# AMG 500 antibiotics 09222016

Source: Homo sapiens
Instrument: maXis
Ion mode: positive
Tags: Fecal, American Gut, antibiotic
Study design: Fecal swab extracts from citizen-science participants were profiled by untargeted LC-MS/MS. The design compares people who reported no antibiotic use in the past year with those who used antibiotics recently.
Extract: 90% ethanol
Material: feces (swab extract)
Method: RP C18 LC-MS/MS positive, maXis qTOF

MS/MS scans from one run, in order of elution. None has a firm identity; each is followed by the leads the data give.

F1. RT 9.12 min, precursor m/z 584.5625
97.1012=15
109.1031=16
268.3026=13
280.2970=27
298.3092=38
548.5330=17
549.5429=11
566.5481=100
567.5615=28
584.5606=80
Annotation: Likely formula C36H73NO4 ([M+H]+, ion C36H74NO4+).
Peaks: m/z 97.1012 C7H13+ | m/z 298.3092 C19H40NO+ | m/z 566.5481 C36H72NO3+ | m/z 584.5606 C36H74NO4+ (precursor)

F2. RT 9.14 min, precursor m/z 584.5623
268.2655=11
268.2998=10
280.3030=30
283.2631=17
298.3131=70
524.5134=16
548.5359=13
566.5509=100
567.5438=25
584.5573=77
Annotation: Likely formula C36H73NO4 ([M+H]+, ion C36H74NO4+).

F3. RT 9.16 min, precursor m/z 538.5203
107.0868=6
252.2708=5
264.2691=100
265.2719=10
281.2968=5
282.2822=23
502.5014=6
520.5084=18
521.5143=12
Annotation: Probably Cer 34:1;O2, C34H67NO3, as [M+H]+. This scan alone may not settle the call.
Peaks: m/z 264.2691 C18H34N+ | m/z 520.5084 C34H66NO2+

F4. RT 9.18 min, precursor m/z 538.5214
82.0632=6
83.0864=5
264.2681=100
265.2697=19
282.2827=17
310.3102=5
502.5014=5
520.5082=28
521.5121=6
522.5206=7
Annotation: Probably Cer 34:1;O2, C34H67NO3, as [M+H]+.
Peaks: m/z 83.0864 C6H11+ | m/z 264.2681 C18H34N+ | m/z 310.3102 C20H40NO+ | m/z 520.5082 C34H66NO2+

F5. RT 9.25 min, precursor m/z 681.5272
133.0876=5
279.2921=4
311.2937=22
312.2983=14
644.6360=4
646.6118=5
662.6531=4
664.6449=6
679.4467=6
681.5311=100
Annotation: No formula scored well. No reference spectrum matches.

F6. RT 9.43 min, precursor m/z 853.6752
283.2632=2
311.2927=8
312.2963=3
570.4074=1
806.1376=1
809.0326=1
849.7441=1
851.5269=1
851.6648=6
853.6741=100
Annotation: Ion formula probably C48H94NaO10+. This ion alone may not settle the call.

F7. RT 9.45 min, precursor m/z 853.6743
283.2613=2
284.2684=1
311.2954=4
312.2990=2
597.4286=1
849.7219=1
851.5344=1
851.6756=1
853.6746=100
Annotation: Ion formula probably C48H94NaO10+. This ion alone may not settle the call.

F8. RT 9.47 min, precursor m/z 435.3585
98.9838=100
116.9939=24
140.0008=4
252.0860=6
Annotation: Tentatively Tris(2-ethylhexyl)phosphate, CCCCC(CC)COP(=O)(OCC(CC)CCCC)OCC(CC)CCCC or a related isomer (C24H51O4P, [M+H]+).
Peaks: m/z 98.9838 H4O4P+
Ranked candidates for C24H51O4P [M+H]+: Tris(2-ethylhexyl)phosphate, CCCCC(CC)COP(=O)(OCC(CC)CCCC)OCC(CC)CCCC 49% | didodecyl hydrogen phosphate, CCCCCCCCCCCCOP(=O)(O)OCCCCCCCCCCCC 4% | trioctyl phosphate, CCCCCCCCOP(=O)(OCCCCCCCC)OCCCCCCCC 4% | none of these 43%

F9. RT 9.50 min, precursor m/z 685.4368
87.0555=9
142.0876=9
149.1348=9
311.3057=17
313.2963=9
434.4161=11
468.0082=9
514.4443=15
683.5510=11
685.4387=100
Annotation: Composition C42H63NaO4P+; not identified further. This ion alone may not settle the call.

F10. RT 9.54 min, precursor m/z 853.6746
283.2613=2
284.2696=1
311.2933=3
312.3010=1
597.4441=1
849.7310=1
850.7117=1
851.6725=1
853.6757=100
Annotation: Ion formula probably C48H94NaO10+. This ion alone may not settle the call.
Peaks: m/z 283.2613 C18H35O2+ | m/z 311.2933 C20H39O2+

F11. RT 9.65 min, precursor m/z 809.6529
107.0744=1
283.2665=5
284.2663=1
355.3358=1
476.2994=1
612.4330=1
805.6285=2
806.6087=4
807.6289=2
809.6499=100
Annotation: Ion formula probably C46H90NaO9+. This ion alone may not settle the call.

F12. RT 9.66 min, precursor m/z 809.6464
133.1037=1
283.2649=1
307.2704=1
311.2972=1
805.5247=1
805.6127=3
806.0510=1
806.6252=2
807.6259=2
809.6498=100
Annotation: Ion formula probably C46H90NaO9+. This ion alone may not settle the call.

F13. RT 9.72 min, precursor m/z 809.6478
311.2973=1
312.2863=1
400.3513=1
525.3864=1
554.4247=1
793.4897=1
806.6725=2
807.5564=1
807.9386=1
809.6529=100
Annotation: Ion formula probably C46H90NaO9+. This ion alone may not settle the call.

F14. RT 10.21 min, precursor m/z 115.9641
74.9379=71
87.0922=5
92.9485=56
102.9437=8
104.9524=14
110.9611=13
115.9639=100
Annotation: Reads as inorganic or metal-containing ion.

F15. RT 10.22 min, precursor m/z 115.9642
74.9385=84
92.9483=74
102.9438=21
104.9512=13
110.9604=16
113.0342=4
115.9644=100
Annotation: Reads as inorganic or metal-containing ion.

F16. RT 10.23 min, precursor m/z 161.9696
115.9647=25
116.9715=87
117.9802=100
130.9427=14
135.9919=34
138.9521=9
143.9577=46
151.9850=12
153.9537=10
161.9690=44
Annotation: Reads as inorganic or metal-containing ion.

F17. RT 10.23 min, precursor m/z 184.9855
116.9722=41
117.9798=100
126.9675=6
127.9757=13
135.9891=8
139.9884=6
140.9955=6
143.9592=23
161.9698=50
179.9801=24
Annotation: Reads as inorganic or metal-containing ion.

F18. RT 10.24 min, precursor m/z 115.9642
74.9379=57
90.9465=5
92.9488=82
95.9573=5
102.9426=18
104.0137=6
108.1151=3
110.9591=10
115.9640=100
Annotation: Reads as inorganic or metal-containing ion.

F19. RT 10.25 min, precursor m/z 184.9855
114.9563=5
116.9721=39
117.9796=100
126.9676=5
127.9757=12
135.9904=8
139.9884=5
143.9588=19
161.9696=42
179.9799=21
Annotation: Reads as inorganic or metal-containing ion.

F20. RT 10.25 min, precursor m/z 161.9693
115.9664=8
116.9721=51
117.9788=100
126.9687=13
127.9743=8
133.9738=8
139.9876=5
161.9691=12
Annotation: Reads as inorganic or metal-containing ion.

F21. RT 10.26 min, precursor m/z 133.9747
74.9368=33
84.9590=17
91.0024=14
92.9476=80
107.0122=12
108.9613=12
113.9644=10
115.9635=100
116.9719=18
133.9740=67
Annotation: Reads as inorganic or metal-containing ion.

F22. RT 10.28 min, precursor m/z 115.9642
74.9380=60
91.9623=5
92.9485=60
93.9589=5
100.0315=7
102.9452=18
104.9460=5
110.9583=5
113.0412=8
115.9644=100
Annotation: Reads as inorganic or metal-containing ion.

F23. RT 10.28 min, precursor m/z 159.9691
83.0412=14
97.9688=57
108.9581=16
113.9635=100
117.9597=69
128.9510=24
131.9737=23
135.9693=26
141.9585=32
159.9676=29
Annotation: Ion formula probably C4H2NO4S+. This scan alone may not settle the call.
Peaks: m/z 97.9688 C3NOS+ | m/z 113.9635 C3NO2S+ | m/z 117.9597 C2NO3S+ | m/z 141.9585 C4NO3S+

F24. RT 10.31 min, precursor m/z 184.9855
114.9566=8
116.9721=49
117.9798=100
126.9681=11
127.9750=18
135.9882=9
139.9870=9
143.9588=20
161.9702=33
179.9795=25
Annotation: Reads as inorganic or metal-containing ion.

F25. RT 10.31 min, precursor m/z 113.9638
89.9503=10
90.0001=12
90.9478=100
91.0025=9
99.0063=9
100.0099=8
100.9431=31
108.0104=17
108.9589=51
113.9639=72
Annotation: Reads as inorganic or metal-containing ion.

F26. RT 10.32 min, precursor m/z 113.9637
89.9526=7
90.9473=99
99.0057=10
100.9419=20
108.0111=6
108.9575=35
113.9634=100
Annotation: Reads as inorganic or metal-containing ion.

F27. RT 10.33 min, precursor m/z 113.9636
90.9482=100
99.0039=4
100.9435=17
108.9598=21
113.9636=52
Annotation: Reads as inorganic or metal-containing ion.

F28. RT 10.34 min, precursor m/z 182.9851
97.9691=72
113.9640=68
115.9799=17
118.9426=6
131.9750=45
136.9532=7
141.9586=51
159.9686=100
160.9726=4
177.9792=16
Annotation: Reads as inorganic or metal-containing ion.

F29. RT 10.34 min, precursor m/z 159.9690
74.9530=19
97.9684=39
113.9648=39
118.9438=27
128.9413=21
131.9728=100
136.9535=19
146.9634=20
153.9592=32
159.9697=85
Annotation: Reads as inorganic or metal-containing ion.

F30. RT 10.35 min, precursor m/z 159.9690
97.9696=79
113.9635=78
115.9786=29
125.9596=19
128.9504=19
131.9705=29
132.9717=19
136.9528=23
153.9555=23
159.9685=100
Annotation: Reads as inorganic or metal-containing ion.
